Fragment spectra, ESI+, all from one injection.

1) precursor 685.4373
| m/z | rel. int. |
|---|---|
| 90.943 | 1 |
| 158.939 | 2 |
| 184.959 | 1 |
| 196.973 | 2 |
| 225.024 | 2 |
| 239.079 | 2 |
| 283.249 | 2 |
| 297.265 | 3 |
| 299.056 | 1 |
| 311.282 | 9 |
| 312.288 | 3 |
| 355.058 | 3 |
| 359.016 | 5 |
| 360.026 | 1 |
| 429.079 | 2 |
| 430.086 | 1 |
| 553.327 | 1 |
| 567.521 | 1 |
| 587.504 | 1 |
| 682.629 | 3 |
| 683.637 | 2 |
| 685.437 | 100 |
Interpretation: Tentative composition C42H63NaO4P+. Another ion of the same compound would help confirm this. RT 8.9 min.

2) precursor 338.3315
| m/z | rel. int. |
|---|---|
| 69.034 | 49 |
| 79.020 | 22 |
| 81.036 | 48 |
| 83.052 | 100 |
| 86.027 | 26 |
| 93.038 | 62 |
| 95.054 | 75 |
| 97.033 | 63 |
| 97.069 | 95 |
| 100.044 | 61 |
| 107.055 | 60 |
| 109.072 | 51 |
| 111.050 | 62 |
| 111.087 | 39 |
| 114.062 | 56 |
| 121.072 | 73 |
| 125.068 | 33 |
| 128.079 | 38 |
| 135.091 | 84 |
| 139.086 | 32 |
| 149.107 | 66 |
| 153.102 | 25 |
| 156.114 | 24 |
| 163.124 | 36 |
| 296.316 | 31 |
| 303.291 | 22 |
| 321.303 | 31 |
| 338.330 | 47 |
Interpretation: Fragments with one fitting formula: 69.034 C4H5O+. No formula scored well. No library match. RT 6.8 min.

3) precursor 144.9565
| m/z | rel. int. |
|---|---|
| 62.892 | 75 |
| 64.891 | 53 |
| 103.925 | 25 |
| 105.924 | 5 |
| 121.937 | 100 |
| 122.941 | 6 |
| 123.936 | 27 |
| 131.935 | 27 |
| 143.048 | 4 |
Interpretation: Reads as inorganic or metal-containing ion. (p = 0.80). RT 9.2 min.

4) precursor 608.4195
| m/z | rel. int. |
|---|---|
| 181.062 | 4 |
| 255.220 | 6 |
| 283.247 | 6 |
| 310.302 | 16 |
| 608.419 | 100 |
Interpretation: Tentative composition C31H64NO6P2+. A better scan would help confirm this. RT 8.0 min.

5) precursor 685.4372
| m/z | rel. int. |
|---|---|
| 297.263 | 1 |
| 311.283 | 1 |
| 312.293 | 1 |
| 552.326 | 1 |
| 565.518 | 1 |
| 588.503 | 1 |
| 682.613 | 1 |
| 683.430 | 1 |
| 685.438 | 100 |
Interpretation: Tentative composition C37H67O7P2+. A better scan would help confirm this. RT 7.4 min.

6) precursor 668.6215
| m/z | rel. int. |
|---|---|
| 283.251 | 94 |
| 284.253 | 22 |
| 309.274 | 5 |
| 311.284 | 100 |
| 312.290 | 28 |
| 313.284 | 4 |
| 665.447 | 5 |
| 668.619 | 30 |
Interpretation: Tentative composition C41H82NO5+. A better scan would help confirm this. RT 6.6 min.

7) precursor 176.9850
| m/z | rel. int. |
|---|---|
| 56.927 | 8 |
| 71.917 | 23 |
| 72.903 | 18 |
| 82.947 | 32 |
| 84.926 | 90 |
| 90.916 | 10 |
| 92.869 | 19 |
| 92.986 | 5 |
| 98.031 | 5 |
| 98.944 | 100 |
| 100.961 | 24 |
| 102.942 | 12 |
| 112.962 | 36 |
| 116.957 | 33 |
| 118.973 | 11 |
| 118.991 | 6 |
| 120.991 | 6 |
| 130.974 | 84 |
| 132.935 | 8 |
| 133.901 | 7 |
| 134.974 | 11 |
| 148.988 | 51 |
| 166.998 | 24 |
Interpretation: Reads as inorganic or metal-containing ion. (p = 0.80). RT 9.5 min.

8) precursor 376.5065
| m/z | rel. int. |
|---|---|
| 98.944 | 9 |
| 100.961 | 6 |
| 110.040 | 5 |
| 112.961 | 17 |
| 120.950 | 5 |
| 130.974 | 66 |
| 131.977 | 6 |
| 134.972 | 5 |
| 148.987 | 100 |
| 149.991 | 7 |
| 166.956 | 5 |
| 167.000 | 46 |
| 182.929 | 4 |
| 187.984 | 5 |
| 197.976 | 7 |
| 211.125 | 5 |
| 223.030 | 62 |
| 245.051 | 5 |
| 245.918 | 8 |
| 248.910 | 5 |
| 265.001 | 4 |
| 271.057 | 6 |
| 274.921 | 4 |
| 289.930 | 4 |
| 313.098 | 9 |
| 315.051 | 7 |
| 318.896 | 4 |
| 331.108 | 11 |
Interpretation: Reads as inorganic or metal-containing ion. A better scan would help confirm this. (p = 0.77). RT 9.6 min.

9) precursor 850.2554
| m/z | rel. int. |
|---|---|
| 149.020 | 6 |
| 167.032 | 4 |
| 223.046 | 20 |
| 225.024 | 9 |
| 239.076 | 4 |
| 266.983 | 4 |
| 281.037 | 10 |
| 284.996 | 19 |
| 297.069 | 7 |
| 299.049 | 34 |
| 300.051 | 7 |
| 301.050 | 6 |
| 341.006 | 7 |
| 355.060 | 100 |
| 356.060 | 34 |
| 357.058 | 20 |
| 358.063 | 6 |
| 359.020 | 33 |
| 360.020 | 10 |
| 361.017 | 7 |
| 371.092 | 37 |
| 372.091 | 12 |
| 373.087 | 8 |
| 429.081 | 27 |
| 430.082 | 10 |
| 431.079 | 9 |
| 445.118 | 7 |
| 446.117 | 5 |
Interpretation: Tentative composition C42H44NO18+. Another ion of the same compound would help confirm this. (p = 0.78). RT 7.6 min.
Peak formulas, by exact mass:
223.046 = C7H11O8+
225.024 = C6H9O9+
239.076 = C8H15O8+
266.983 = C3H7O14+
281.037 = C8H11NO10+•
284.996 = C6H7NO12+•
360.020 = C12H10NO12+
371.092 = C23H15O5+
429.081 = C21H17O10+
445.118 = C15H25O15+

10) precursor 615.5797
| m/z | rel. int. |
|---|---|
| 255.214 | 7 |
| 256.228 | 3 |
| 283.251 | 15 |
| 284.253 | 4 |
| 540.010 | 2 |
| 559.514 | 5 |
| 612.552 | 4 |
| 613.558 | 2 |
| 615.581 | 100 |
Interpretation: Tentative composition C38H76N2NaO2+. A better scan would help confirm this. RT 8.8 min.

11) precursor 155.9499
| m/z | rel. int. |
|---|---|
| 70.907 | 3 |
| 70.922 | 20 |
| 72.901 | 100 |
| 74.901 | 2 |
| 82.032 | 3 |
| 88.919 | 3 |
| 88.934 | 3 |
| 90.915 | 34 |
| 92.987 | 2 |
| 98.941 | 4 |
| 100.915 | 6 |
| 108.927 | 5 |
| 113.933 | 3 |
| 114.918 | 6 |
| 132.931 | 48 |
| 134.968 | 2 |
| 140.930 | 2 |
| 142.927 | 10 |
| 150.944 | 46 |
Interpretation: Reads as inorganic or metal-containing ion. (p = 0.80). RT 9.5 min.

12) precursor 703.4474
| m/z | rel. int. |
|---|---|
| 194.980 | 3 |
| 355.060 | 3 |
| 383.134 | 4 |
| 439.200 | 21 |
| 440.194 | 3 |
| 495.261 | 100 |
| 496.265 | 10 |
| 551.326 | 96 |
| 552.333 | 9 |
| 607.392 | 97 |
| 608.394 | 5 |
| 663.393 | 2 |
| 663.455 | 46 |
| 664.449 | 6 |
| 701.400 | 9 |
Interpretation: Tentative composition C42H65NaO5P+. (p = 0.87). RT 8.4 min.
Peak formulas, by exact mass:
439.200 = C24H33NaO4P+
551.326 = C32H49NaO4P+
607.392 = C38H56O4P+ loss of C4H9NaO
663.455 = C42H64O4P+ loss of HNaO

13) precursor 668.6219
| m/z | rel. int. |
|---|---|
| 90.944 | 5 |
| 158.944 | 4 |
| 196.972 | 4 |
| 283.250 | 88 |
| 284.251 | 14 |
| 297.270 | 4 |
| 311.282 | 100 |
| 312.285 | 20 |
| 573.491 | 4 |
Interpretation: Tentative formulas, best first: C41H82NO5+ (score 0.13, explains 51%). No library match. RT 8.6 min.

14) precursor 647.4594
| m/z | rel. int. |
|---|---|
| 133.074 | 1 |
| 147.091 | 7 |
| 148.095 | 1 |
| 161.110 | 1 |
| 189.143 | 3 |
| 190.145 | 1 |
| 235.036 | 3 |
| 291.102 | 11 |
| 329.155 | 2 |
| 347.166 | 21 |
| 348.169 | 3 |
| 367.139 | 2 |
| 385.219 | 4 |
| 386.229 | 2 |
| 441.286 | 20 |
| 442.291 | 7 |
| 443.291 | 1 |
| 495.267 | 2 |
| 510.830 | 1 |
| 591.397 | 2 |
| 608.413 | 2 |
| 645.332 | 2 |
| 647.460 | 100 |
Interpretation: Composition C42H64O3P+; not identified further. A better scan would help confirm this. RT 7.8 min.

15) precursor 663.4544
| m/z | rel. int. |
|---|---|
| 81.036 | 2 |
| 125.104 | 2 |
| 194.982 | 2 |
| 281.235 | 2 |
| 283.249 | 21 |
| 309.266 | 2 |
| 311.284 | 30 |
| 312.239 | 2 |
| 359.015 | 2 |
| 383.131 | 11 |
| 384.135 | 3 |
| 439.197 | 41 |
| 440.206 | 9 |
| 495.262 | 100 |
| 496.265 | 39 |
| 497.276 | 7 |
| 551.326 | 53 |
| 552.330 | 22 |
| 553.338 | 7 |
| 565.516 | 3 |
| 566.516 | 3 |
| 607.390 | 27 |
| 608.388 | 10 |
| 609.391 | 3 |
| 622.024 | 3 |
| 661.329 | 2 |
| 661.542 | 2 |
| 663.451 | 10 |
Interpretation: Composition C42H64O4P+; not identified further. A better scan would help confirm this. RT 7.0 min.

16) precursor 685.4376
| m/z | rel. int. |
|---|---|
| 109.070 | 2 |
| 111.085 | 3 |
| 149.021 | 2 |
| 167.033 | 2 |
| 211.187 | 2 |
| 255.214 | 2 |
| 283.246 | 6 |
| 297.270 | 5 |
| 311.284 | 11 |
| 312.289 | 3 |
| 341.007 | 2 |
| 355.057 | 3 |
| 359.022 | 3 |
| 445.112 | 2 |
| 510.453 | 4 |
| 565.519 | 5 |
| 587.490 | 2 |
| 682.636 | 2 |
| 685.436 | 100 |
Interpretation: Composition C42H63NaO4P+; not identified further. Another ion of the same compound would help confirm this. RT 7.0 min.

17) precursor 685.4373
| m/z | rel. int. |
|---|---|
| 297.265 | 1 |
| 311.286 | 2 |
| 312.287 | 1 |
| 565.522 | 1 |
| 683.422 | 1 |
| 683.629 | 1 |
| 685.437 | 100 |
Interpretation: Composition C42H63NaO4P+; not identified further. Another ion of the same compound would help confirm this. RT 8.2 min.

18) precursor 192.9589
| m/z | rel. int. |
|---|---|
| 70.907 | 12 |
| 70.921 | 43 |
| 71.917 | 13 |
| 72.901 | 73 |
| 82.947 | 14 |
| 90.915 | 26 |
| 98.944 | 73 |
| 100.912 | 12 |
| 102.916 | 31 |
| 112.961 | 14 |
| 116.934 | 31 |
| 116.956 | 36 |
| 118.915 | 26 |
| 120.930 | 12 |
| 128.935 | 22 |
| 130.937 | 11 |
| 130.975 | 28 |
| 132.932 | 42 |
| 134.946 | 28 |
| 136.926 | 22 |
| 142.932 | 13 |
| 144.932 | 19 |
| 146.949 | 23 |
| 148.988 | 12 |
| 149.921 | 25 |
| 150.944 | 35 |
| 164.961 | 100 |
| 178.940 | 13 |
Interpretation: Reads as inorganic or metal-containing ion. (p = 0.80). RT 9.5 min.

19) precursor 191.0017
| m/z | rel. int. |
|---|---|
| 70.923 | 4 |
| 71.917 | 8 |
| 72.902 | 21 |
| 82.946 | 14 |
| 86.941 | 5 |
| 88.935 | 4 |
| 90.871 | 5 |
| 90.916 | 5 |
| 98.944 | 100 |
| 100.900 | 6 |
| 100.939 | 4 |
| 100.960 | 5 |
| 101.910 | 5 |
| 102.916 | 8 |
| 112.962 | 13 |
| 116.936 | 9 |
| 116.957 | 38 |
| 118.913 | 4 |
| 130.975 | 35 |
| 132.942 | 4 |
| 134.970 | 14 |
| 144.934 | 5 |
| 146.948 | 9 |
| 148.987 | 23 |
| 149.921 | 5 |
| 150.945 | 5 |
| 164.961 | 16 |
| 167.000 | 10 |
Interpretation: Reads as inorganic or metal-containing ion. (p = 0.80). RT 9.6 min.

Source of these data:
Source: Staphylococcus sp.
MS platform: impact HD
Preparation in this study: Cultures in TSB extracted by SPE Oasis HLB 96-well plate, eluted with 100% MeOH, resuspended in 80% MeOH with 1 uM amitriptyline. UPLC Kinetex C18 column, Bruker Maxis Impact Q-TOF, ESI positive mode.
Study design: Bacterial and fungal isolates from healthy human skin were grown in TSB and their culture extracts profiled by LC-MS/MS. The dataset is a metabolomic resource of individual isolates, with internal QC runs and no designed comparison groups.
Medium: TSB
Extract: SPE HLB, 100% MeOH elution
Setting: human skin isolate
Material: culture extract of skin isolate
Project: Human Skin Microbiome Isolates
